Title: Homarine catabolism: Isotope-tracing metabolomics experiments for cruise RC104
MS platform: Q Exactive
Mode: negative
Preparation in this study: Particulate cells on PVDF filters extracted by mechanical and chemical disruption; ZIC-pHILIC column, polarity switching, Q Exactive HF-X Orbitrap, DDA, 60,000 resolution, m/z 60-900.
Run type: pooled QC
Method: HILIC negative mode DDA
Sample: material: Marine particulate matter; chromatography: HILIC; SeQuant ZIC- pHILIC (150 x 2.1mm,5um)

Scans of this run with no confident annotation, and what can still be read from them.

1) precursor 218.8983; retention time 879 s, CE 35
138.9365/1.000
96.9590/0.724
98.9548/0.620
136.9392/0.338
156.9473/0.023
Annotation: Reads as inorganic or metal-containing ion. The spectrum may be mixed.

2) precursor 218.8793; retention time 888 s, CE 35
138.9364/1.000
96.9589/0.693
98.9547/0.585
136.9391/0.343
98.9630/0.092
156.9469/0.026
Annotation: Reads as inorganic or metal-containing ion.

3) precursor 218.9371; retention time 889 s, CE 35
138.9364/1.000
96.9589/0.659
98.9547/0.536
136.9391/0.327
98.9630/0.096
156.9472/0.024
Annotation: Reads as inorganic or metal-containing ion.

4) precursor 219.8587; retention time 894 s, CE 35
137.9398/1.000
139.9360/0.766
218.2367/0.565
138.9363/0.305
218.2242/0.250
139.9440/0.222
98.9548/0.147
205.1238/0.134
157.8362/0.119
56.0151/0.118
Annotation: Reads as inorganic or metal-containing ion.

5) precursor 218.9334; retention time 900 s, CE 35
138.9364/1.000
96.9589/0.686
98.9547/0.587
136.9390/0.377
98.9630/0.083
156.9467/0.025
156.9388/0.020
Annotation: Reads as inorganic or metal-containing ion.

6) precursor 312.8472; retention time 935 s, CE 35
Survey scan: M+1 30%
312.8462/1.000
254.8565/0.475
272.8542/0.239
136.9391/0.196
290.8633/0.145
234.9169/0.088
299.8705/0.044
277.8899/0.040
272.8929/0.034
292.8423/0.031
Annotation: Reads as inorganic or metal-containing ion.

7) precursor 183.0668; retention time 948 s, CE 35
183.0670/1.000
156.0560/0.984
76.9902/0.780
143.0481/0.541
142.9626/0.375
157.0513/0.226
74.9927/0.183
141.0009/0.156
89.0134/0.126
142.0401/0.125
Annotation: Tentative composition C9H11O4-. Some main peaks are unassigned, so the spectrum may be mixed.

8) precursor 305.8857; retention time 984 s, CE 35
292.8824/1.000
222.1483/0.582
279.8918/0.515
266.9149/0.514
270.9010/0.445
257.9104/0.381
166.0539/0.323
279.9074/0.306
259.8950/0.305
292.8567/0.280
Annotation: Reads as inorganic or metal-containing ion.

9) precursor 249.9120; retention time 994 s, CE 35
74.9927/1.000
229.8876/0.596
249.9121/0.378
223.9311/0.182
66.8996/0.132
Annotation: Reads as inorganic or metal-containing ion.

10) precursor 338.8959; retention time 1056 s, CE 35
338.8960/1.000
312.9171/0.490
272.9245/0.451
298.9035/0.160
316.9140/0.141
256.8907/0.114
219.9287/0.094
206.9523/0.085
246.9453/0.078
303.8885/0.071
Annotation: Reads as inorganic or metal-containing ion.

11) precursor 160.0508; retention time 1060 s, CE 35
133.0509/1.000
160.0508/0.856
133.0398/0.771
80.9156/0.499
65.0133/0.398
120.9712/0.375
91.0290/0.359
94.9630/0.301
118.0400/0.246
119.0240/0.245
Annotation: Precursor loses HCN to 133.0398, C2H2O to 118.0400.

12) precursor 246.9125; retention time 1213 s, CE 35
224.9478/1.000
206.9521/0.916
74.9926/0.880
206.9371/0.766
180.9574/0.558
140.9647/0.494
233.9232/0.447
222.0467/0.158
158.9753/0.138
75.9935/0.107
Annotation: Reads as inorganic or metal-containing ion.

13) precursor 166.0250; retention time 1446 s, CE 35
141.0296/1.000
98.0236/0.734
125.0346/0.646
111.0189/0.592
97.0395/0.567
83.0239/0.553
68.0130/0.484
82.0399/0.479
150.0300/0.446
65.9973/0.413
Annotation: Unassigned. The spectrum may be mixed.

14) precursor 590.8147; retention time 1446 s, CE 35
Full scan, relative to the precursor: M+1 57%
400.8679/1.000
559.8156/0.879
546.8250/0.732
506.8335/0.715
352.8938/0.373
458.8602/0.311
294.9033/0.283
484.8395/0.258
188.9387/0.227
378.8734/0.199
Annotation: Reads as inorganic or metal-containing ion.

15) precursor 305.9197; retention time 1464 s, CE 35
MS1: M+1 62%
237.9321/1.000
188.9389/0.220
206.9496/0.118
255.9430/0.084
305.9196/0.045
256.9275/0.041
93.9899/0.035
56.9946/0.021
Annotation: Reads as inorganic or metal-containing ion.
